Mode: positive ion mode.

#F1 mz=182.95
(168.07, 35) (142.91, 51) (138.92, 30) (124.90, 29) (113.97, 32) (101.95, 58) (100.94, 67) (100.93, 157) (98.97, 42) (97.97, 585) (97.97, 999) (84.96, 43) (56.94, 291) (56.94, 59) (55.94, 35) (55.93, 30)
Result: Reads as inorganic or metal-containing ion. Eluted at 0.1 min.

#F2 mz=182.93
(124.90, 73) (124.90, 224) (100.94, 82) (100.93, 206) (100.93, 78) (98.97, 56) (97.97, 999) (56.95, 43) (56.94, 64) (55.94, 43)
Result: Reads as inorganic or metal-containing ion. Eluted at 0.4 min.

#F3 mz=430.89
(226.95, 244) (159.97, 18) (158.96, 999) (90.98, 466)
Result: Likely salt cluster ion: C3H6O11S2F3Na4+. Eluted at 0.4 min.

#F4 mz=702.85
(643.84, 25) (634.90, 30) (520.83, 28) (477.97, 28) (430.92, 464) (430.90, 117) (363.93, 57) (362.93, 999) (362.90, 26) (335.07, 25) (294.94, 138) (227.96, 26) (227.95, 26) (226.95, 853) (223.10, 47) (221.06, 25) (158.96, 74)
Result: Likely salt cluster ion: C7H9N2O21Na9K+. Eluted at 0.4 min.

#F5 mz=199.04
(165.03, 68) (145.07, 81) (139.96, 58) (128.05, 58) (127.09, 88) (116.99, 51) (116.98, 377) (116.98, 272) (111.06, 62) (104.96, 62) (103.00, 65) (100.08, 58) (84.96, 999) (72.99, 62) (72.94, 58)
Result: Reads as inorganic or metal-containing ion. Eluted at 0.5 min.

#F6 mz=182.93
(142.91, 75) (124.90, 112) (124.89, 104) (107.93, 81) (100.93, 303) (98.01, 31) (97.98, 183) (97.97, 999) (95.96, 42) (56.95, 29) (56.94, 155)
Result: Reads as inorganic or metal-containing ion. Eluted at 0.9 min.

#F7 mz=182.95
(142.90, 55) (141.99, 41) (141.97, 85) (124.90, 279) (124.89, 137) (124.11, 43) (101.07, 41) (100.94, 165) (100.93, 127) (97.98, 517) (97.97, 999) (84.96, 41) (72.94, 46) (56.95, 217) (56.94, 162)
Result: Reads as inorganic or metal-containing ion. Eluted at 1.2 min.

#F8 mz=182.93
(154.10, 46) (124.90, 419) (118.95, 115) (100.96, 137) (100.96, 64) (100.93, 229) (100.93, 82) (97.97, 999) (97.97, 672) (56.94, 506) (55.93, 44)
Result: Reads as inorganic or metal-containing ion. Eluted at 1.5 min.

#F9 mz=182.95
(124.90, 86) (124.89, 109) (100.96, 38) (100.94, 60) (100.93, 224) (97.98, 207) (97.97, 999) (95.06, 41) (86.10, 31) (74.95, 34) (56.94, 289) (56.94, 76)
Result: Reads as inorganic or metal-containing ion. Eluted at 2.0 min.

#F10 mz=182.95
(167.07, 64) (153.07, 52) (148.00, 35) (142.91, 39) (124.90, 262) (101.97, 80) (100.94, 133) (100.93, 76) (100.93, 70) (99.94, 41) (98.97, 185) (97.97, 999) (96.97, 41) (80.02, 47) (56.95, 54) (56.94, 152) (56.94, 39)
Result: Reads as inorganic or metal-containing ion. Eluted at 2.0 min.

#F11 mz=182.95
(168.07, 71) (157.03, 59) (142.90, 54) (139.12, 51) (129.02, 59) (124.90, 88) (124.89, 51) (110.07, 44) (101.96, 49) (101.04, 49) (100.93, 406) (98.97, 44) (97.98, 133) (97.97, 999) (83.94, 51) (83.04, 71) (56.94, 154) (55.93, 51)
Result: Reads as inorganic or metal-containing ion. Eluted at 2.3 min.

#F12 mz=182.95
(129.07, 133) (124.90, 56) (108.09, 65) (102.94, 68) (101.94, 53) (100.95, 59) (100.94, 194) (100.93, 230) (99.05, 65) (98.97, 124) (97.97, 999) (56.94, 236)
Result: Reads as inorganic or metal-containing ion. Eluted at 2.6 min.

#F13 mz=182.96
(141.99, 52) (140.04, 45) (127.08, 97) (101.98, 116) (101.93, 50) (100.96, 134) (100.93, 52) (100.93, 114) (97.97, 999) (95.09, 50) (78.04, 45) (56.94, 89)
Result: Reads as inorganic or metal-containing ion. Eluted at 5.3 min.

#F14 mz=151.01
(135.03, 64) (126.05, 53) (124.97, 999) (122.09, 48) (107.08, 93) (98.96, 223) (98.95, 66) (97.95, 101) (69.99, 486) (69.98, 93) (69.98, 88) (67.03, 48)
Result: Reads as inorganic or metal-containing ion. Eluted at 10.1 min.

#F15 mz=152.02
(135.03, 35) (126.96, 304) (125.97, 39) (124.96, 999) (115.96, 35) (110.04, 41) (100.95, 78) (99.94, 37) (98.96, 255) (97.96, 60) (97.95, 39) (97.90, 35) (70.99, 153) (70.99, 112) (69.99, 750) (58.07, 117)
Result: Reads as inorganic or metal-containing ion. Eluted at 10.2 min.

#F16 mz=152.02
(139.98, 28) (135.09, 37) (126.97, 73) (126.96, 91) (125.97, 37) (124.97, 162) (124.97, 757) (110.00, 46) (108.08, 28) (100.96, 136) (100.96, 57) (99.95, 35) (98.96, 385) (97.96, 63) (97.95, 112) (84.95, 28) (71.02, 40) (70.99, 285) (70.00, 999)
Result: Reads as inorganic or metal-containing ion. Eluted at 10.2 min.

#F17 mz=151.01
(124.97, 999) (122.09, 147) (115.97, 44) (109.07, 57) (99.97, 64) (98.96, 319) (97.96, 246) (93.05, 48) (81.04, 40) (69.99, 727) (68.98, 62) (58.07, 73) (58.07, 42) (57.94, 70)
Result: Reads as inorganic or metal-containing ion. Eluted at 10.4 min.

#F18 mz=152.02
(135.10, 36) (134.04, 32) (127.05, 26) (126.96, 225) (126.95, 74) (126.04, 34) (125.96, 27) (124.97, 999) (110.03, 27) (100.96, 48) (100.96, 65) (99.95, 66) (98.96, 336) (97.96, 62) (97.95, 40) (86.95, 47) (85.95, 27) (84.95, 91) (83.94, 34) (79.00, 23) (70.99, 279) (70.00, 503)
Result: Reads as inorganic or metal-containing ion. Eluted at 10.5 min.

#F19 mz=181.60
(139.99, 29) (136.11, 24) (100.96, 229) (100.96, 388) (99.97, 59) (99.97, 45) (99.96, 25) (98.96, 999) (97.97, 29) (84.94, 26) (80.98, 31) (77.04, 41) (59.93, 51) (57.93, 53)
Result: Reads as inorganic or metal-containing ion. Eluted at 10.6 min.

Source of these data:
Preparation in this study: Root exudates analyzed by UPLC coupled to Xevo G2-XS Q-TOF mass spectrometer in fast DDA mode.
Study design: Root exudates of about 19 cover crop species were profiled by untapped LC-MS/MS in data-dependent acquisition mode. Each species has about three replicates, alongside pooled QC and blank samples. The design supports comparing exudate profiles between species.
Run type: pooled QC
Project: CoverCrop RootExudates LCMS/MS DDA
Tags: cover crops
Accession: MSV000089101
